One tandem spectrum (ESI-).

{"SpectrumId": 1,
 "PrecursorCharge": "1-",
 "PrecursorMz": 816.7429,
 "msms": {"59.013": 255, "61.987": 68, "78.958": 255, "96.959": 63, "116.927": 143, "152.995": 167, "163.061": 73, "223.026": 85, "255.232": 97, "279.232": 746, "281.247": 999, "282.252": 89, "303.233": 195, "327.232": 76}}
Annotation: Ion formula probably C52H98NO5-.
Structure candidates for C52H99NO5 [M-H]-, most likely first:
  CCCCCCCCC=CCCCCCCCC(=O)OCCCCCCCCC=CCCCCCCCCCC(=O)NC(CO)C(O)CCCCCCCCCCC, p=6%
  CCCCCCC=CCCCCCCCCCC(=O)OC(CCCCCCCC=CCCCCCC)CC(=O)NC(CO)C(O)CCCCCCCCCCCCC, p=4%
  CCCCCCCCC=CCCCCCCCC(=O)OCCCCCCCCCC=CCCCCCCCC(=O)NC(CO)C(O)CCCCCCCCCCCC, p=4%
  CCCC=CCCCCCC(CC(=O)NC(CO)C(O)CCCCCCCCCCCCCCCCCC)OC(=O)CCCCCCCCCC=CCCCCCC, p=3%
  other, p=83%
Peaks:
  m/z 59.013 C2H3O2-
  m/z 163.061 C6H11O5-
  m/z 255.232 C16H31O2-
  m/z 279.232 C18H31O2-
  m/z 281.247 C18H33O2-
  m/z 327.232 C22H31O2-

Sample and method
Source given for the study: Rattus norvegicus
Mass spectrometer: Thermo Q Exactive HF-X Orbitrap
Method: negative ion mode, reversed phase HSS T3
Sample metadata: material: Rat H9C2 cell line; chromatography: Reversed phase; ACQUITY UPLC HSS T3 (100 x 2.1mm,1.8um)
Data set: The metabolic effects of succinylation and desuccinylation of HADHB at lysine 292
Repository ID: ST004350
